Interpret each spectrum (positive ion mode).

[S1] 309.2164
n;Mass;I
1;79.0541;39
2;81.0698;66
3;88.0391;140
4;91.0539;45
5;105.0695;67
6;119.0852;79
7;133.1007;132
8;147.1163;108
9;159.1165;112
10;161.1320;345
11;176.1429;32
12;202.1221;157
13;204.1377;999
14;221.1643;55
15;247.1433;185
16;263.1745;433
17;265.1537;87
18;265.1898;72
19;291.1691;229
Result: Losses from the precursor: C2H6O to 263.1745. Best ion formula, uncertain: C17H29N2O3+. Estimated probability 0.65. Retention time: 3.5 min.

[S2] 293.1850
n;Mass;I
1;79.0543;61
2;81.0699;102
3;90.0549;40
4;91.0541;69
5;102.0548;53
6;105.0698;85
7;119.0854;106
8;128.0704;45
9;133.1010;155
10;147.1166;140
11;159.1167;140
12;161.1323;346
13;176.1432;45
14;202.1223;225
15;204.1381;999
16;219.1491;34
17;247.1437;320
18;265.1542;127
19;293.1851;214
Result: Losses from the precursor: C2H4 to 265.1542, C2H6O to 247.1437, C3H9NO2 to 202.1223. Peaks explained: 247.1437 C14H19N2O2+, 204.1381 C13H18NO+, 161.1323 C12H17+. Best ion formula, uncertain: C16H25N2O3+. Estimated probability 0.56. Retention time: 3.6 min.

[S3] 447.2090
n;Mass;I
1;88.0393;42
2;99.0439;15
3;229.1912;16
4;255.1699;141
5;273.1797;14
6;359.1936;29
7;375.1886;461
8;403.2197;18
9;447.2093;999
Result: Ion C21H32N2NaO7+, likely [M+Na]+ of C21H32N2O7; structure open. Class: Carboxylic acids and derivatives. Another ion of the same compound would help confirm this. Estimated probability 0.90. Retention time: 3.5 min.

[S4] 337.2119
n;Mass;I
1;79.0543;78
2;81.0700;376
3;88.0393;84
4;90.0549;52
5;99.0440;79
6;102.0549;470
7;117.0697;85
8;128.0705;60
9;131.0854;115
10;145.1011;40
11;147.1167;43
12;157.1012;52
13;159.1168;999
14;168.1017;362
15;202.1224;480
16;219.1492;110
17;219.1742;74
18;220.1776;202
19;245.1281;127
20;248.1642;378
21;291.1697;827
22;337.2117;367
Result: Losses from the precursor: C2H6O to 291.1697. Peaks explained: 291.1697 C16H23N2O3+, 202.1224 C13H16NO+, 159.1168 C12H15+. Ion C18H29N2O4+, likely [M+H]+ of C18H28N2O4; structure open. Estimated probability 0.84. Retention time: 3.6 min.

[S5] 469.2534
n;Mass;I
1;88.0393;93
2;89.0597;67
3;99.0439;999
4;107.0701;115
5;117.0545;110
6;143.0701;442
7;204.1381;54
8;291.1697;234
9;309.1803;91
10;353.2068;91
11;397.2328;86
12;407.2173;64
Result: Fragments: 291.1697 C16H23N2O3+, 143.0701 C7H11O3+, 117.0545 C5H9O3+, 107.0701 C4H11O3+, 99.0439 C5H7O2+, 88.0393 C3H6NO2+. Best ion formula, uncertain: C23H37N2O8+. Estimated probability 0.51. Retention time: 3.6 min.

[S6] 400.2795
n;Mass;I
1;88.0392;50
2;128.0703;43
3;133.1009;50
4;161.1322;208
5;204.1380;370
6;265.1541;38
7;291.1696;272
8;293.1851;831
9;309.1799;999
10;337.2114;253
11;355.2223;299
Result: Losses from the precursor: C2H7N to 355.2223. Fragments with one fitting formula: 161.1322 C12H17+, 133.1009 C10H13+, 88.0392 C3H6NO2+. Retention time: 3.5 min.

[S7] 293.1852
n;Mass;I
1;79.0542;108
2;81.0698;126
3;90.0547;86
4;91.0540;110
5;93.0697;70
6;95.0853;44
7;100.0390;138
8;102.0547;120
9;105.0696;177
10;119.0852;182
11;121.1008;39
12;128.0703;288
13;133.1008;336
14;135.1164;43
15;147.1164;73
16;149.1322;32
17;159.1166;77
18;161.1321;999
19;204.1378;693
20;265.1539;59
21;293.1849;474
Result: Best ion formula, uncertain: C16H25N2O3+. Estimated probability 0.56. Retention time: 3.5 min.

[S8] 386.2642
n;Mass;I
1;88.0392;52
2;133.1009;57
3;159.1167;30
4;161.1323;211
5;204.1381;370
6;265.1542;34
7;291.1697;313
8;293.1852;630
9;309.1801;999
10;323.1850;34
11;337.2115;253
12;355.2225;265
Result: Losses from the precursor: CH5N to 355.2225. Best ion formula, uncertain: C19H36N3O5+. Estimated probability 0.63. Retention time: 3.6 min.

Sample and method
Source: Homo sapiens
Acquired on: Q Exactive
Study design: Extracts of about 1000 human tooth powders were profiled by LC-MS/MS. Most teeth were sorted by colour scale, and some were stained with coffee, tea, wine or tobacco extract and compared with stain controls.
Extract: methanol-water (1:1)
Clinical group: no disease reported
Material: tooth powder
Method: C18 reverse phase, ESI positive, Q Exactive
Data set: phase2 1000 teeth
MassIVE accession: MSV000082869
